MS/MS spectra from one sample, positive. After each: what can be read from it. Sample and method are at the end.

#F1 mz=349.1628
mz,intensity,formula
81.0702,31,C6H9+
85.0650,24,C5H9O+
93.0701,25,C7H9+
97.0650,34,C6H9O+
97.1014,43,C7H13+
99.0442,49,C5H7O2+
107.0492,40,C7H7O+
107.0856,31,C8H11+
125.0598,68,C7H9O2+
125.0962,75,C8H13O+
135.0805,21,C9H11O+
143.1067,25,C8H15O2+
171.1023,22,C9H15O3+
189.1125,90,C9H17O4+
295.1541,56,C16H23O5+ (loss of CH3NaO)
313.1640,115,
314.1682,31,
349.1626,999,C17H26NaO6+ (precursor)
Ion C17H26NaO6+, likely [M+Na]+ of C17H26O6; structure open. Estimated probability 0.76. Retention time: 2.6 min.

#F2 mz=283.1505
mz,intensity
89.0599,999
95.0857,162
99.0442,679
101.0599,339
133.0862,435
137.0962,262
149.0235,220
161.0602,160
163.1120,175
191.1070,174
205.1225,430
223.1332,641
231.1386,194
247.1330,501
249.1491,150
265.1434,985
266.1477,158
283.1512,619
Small ions: 133.0862 C6H13O3+, 101.0599 C5H9O2+, 99.0442 C5H7O2+, 95.0857 C7H11+, 89.0599 C4H9O2+. Possible markers: 133.0862 (polyethylene glycol unit), 89.0599 (polyethylene glycol unit). Retention time: 2.5 min.

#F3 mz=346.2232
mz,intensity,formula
59.0497,545,C3H7O+
60.0450,743,
71.0496,385,C4H7O+
81.0701,369,C6H9+
95.0857,303,C7H11+
105.0701,335,C8H9+
107.0857,697,C8H11+
123.0805,358,C8H11O+
125.0598,327,C7H9O2+
125.0963,999,C8H13O+
143.1069,664,C8H15O2+
149.0599,361,C9H9O2+
155.1069,341,C9H15O2+
225.1125,301,
275.2006,336,
293.1749,311,C17H25O4+ (loss of 2 H2O + NH3)
293.2114,313,
311.1855,344,C17H27O5+ (loss of H2O + NH3)
Ion formula C17H32NO6+; adduct and structure open. A better scan would help confirm this. Estimated probability 0.93. Retention time: 2.5 min.

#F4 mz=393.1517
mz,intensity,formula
81.0702,37,C6H9+
105.0336,34,C7H5O+
107.0856,38,C8H11+
129.0524,274,C4H10NaO3+
133.1010,32,C10H13+
140.0685,65,
145.1014,47,C11H13+
149.0237,71,C8H5O3+
149.0601,133,C9H9O2+
157.1015,67,C12H13+
159.1172,81,C12H15+
171.1170,47,C13H15+
197.1321,41,C15H17+
253.1952,222,
254.1986,63,
271.2053,88,
277.0682,214,C12H14NaO6+
393.1519,999,C18H26NaO8+ (precursor)
Tentative composition C18H26NaO8+. Estimated probability 0.70. Retention time: 2.5 min.

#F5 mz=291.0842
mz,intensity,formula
93.0699,94,C7H9+
95.0857,107,C7H11+
99.0441,315,C5H7O2+
107.0858,101,C8H11+
109.0650,104,C7H9O+
109.1013,261,C8H13+
119.0857,113,C9H11+
123.0806,125,C8H11O+
133.1011,140,C10H13+
135.0807,191,C9H11O+
137.0966,150,C9H13O+
141.0910,134,C8H13O2+
145.1014,123,C11H13+
147.1168,394,
163.1117,140,C11H15O+
249.1465,253,
273.1861,152,
291.0847,999,C13H16NaO6+ (precursor)
Tentative composition C13H16NaO6+. Estimated probability 0.63. Retention time: 2.6 min.

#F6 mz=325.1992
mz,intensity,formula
59.0498,133,C3H7O+
71.0496,174,C4H7O+
81.0702,226,C6H9+
87.0443,151,C4H7O2+
95.0857,194,C7H11+
97.0649,136,C6H9O+
99.0443,277,C5H7O2+
101.0599,504,C5H9O2+
107.0858,142,C8H11+
109.0650,183,C7H9O+
123.0806,613,C8H11O+
183.1017,319,C10H15O3+
205.0841,235,
265.1047,999,
266.1079,160,
289.1791,210,C18H25O3+ (loss of 2 H2O)
307.1896,191,C18H27O4+ (loss of H2O)
325.1990,799,C18H29O5+ (precursor)
Tentative composition C18H29O5+. A better scan would help confirm this. Estimated probability 0.84. Retention time: 2.6 min.

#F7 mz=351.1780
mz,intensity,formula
99.0442,25,
105.0335,22,
109.0651,25,
149.0601,42,C9H9O2+
156.0814,28,
235.0944,999,C11H16NaO4+
236.0978,137,
277.1048,119,C13H18NaO5+ (loss of C4H10O)
293.1359,248,C14H22NaO5+ (loss of C3H6O)
294.1398,37,
333.2044,29,
351.1774,482,C17H28NaO6+ (precursor)
Ion C17H28NaO6+, likely [M+Na]+ of C17H28O6; structure open. Estimated probability 0.89. Retention time: 2.5 min.

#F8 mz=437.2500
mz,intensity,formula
81.0703,54,C6H9+
87.0443,42,C4H7O2+
89.0599,59,C4H9O2+
93.0700,24,C7H9+
95.0859,45,C7H11+
97.0650,23,C6H9O+
99.0442,47,C5H7O2+
107.0859,45,C8H11+
109.1015,21,C8H13+
111.0807,21,C7H11O+
121.1014,46,C9H13+
123.0806,22,C8H11O+
125.0965,60,C8H13O+
133.0862,24,C6H13O3+
149.0604,41,C9H9O2+
245.1379,94,C12H21O5+
419.2404,51,C22H36NaO6+ (loss of H2O)
437.2521,999,C22H38NaO7+ (precursor)
Tentative composition C22H38NaO7+. This ion alone may not settle the call. Estimated probability 0.53. Retention time: 2.7 min.

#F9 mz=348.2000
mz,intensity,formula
59.0497,259,C3H7O+
81.0703,389,C6H9+
85.0651,309,C5H9O+
93.0701,295,C7H9+
95.0857,660,C7H11+
99.0443,457,C5H7O2+
105.0337,317,C7H5O+
107.0494,287,C7H7O+
107.0857,306,C8H11+
109.1014,290,C8H13+
113.0963,314,C7H13O+
123.0805,262,C8H11O+
125.0963,324,C8H13O+
149.0599,790,C9H9O2+
165.0549,385,C9H9O3+
167.0705,315,C9H11O3+
255.1129,999,
301.1172,368,
Tentative composition C16H30NO7+. A better scan would help confirm this. Estimated probability 0.85. Retention time: 2.6 min.

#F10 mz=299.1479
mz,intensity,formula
81.0701,46,C6H9+
85.0651,26,
87.0443,50,C4H7O2+
89.0599,119,C4H9O2+
99.0443,79,C5H7O2+
105.0337,102,C7H5O+
107.0493,392,C7H7O+
108.0526,36,
121.1015,27,
123.0442,28,
133.0649,36,
133.0861,65,C6H13O3+
149.0600,999,C9H9O2+
150.0633,104,
175.0755,32,
265.1436,104,
283.1769,40,
299.1455,49,
Ion C15H23O6+, likely [M+H]+ of C15H22O6; structure open. Estimated probability 0.85. Retention time: 2.6 min.
Ranked candidates for C15H22O6 [M+H]+: 2-[2-[2-(2-hydroxyethoxy)ethoxy]ethoxy]ethyl benzoate, O=C(OCCOCCOCCOCCO)c1ccccc1, p=0.49; O=C(c1ccccc1)C(O)COCCOCCOCCO, p=0.04; something else, p=0.47

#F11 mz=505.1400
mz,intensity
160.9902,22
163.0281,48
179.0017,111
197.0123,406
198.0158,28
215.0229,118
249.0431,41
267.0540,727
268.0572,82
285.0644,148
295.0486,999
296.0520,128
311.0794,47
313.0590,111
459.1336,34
Formula candidates: C22H25N4O8S+ 0.09. Retention time: 2.5 min.

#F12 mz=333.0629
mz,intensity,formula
105.0337,46,C7H5O+
109.0647,11,
125.0963,11,
149.0600,352,C9H9O2+
150.0634,52,
183.1020,10,
269.1752,12,
279.1935,11,
333.0629,999,C12H14N4NaO4S+ (precursor)
[M+Na]+ of C12H14N4O4S; best candidate, uncertain: Sulfadimethoxine, COc1cc(NS(=O)(=O)c2ccc(N)cc2)nc(OC)n1. Class: Benzene and substituted derivatives. This ion alone may not settle the call. Estimated probability 0.68. Retention time: 2.6 min.

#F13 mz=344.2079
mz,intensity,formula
59.0497,232,C3H7O+
89.0599,111,C4H9O2+
99.0443,59,C5H7O2+
105.0337,206,C7H5O+
133.0861,61,C6H13O3+
145.0650,175,C10H9O+
149.0600,82,C9H9O2+
163.0756,353,C10H11O2+
181.0497,53,C9H9O4+
189.0912,60,C12H13O2+
221.1177,999,
222.1210,150,
239.1281,410,C13H19O4+
240.1314,57,
257.1386,59,C13H21O5+ (loss of C4H9NO)
265.1435,195,C15H21O4+ (loss of C2H9NO2)
291.1952,63,
327.1746,50,
Ion C17H30NO6+, likely [M+NH4]+ of C17H26O6; structure open. A better scan would help confirm this. Estimated probability 0.83. Retention time: 2.6 min.

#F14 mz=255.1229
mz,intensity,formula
105.0337,179,C7H5O+ benzoyl
121.0286,23,
149.0600,999,C9H9O2+ (piece *CCOC(=O)c1ccccc1)
150.0633,107,
179.0704,20,
[M+H]+ of C13H18O5, probably 2-[2-(2-hydroxyethoxy)ethoxy]ethyl benzoate, O=C(OCCOCCOCCO)c1ccccc1. Class: Benzene and substituted derivatives. Estimated probability 0.79. Retention time: 2.6 min.
Ranked candidates for C13H18O5 [M+H]+: 2-[2-(2-hydroxyethoxy)ethoxy]ethyl benzoate, O=C(OCCOCCOCCO)c1ccccc1, p=0.79; something else, p=0.21

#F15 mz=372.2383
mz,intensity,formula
89.0599,569,C4H9O2+
97.1012,163,C7H13+
99.0442,520,C5H7O2+
101.0599,257,C5H9O2+
107.0854,187,C8H11+
111.0441,190,C6H7O2+
123.0808,172,C8H11O+
125.0961,353,C8H13O+
127.0758,209,C7H11O2+
133.0862,368,C6H13O3+
135.0805,284,C9H11O+
143.1070,226,C8H15O2+
147.1171,192,C11H15+
149.0599,999,C9H9O2+
221.1177,266,
273.1848,474,C18H25O2+ (loss of CH9NO4)
291.1947,554,C18H27O3+ (loss of CH7NO3)
353.2487,173,
Ion C19H34NO6+, likely [M+NH4]+ of C19H30O6; structure open. A better scan would help confirm this. Estimated probability 0.72. Retention time: 2.7 min.

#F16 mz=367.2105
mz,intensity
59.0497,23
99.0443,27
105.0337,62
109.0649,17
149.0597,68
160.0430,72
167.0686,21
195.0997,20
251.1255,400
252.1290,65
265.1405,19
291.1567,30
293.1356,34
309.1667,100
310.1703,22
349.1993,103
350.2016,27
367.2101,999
Probably not a sample metabolite as such: magnesium adduct ion, MgC16H36O5Cl+. Estimated probability 0.67. Retention time: 2.4 min.

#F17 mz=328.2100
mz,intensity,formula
74.0968,677,
89.0599,999,
93.0702,285,C7H9+
95.0857,350,C7H11+
99.0443,526,C5H7O2+
107.0856,325,C8H11+
121.0286,635,C7H5O2+
123.0806,333,C8H11O+
125.0963,363,C8H13O+
127.1120,295,C8H15O+
133.0861,579,
149.0600,632,C9H9O2+
155.1069,420,C9H15O2+
183.1019,502,C10H15O3+
225.0554,362,
241.0863,583,
267.1013,447,
275.2007,314,
Tentative composition C17H30NO5+. A better scan would help confirm this. Estimated probability 0.81. Retention time: 2.6 min.

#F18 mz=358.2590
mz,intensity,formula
59.0497,185,C3H7O+
71.0495,208,C4H7O+
81.0704,264,C6H9+
95.0858,244,C7H11+
99.0442,999,C5H7O2+
107.0855,242,C8H11+
109.0648,260,C7H9O+
111.0806,358,C7H11O+
123.0807,252,C8H11O+
125.0964,292,C8H13O+
149.0598,522,C9H9O2+
153.0912,273,C9H13O2+
157.0863,453,C8H13O3+
165.0912,189,C10H13O2+
213.1116,188,C11H17O4+
295.1887,190,
305.1740,225,
323.1848,195,
Ion C19H36NO5+, likely [M+NH4]+ of C19H32O5; structure open. A better scan would help confirm this. Estimated probability 0.80. Retention time: 2.5 min.

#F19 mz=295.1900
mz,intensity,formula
59.0497,954,C3H7O+
71.0495,435,C4H7O+
87.0443,446,C4H7O2+
93.0700,442,C7H9+
95.0857,530,C7H11+
99.0442,176,C5H7O2+
107.0857,414,C8H11+
109.1013,399,C8H13+
117.0911,240,C6H13O2+
121.1013,297,C9H13+
125.0598,183,C7H9O2+
149.1327,709,C11H17+
167.1432,999,C11H19O+
197.0124,282,
209.1175,289,C12H17O3+ (loss of C5H10O)
259.1699,168,C17H23O2+ (loss of 2 H2O)
277.1794,202,C17H25O3+ (loss of H2O)
295.1884,231,C17H27O4+ (precursor)
Ion C17H27O4+, likely [M+H]+ of C17H26O4; structure open. Estimated probability 0.74. Retention time: 2.5 min.

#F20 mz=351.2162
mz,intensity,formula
59.0496,21,C3H7O+
99.0442,10,C5H7O2+
105.0336,45,C7H5O+
109.0650,12,C7H9O+
140.0683,36,
149.0601,16,C9H9O2+
167.0683,12,C7H12NaO3+
207.1352,15,C11H20NaO2+
230.0696,14,
235.0952,16,C11H16NaO4+
251.1255,11,C12H20NaO4+
265.0154,11,
283.0266,15,
293.1724,16,C15H26NaO4+ (loss of C3H6O)
333.1667,18,
333.2042,69,C18H30NaO4+ (loss of H2O)
334.2073,17,
351.2150,999,C18H32NaO5+ (precursor)
Ion C18H32NaO5+, likely [M+Na]+ of C18H32O5; structure open. Estimated probability 0.73. Retention time: 2.4 min.

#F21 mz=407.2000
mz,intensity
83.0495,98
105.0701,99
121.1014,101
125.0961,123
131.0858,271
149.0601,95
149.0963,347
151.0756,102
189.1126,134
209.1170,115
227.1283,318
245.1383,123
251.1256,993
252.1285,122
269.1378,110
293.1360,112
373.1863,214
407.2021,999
Small ions: 149.0963 C10H13O+, 131.0858 C10H11+, 121.1014 C9H13+, 105.0701 C8H9+, 83.0495 C5H7O+. Retention time: 2.7 min.

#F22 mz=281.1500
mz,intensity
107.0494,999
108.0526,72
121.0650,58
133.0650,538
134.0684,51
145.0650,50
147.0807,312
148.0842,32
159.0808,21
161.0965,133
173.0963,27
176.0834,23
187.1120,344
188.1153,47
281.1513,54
Formula candidates: C14H21N2O4+ 0.69. Top candidate: [M+H]+ of C14H20N2O4. Under C14H21N2O4+: main product ions: 187.1120 C13H15O+, 161.0965 C11H13O+, 147.0807 C10H11O+, 145.0650 C10H9O+, 133.0650 C9H9O+, 121.0650 C8H9O+, 107.0494 C7H7O+. Retention time: 2.6 min.

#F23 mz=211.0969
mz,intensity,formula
105.0336,575,C7H5O+
106.0369,48,
149.0599,999,C9H9O2+ (loss of C2H6O2)
150.0632,111,
Tentatively 2-(2-Hydroxyethoxy)ethyl benzoate, O=C(OCCOCCO)c1ccccc1 or a related isomer (C11H14O4, [M+H]+). Estimated probability 0.52. Retention time: 2.7 min.
Ranked candidates for C11H14O4 [M+H]+: 2-(2-Hydroxyethoxy)ethyl benzoate, O=C(OCCOCCO)c1ccccc1, p=0.44; something else, p=0.56

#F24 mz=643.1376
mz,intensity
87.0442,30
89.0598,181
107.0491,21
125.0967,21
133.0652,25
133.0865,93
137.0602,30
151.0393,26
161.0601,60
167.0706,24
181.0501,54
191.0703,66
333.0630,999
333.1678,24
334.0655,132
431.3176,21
Small ions: 133.0865 C6H13O3+, 89.0598 C4H9O2+. Possible markers: 89.0598 (polyethylene glycol unit). Retention time: 2.6 min.

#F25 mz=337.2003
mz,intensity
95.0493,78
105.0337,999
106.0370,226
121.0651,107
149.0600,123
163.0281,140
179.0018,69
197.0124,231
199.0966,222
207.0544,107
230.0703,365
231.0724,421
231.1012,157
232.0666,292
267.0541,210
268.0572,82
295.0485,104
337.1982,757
Small ions: 121.0651 C8H9O+, 95.0493 C6H7O+. Retention time: 2.4 min.

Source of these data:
Sample origin: Homo sapiens
MS platform: Q Exactive
Material: feces
Method: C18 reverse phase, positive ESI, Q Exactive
Extract: ethanol-water (9:1)
Time: day 6
MassIVE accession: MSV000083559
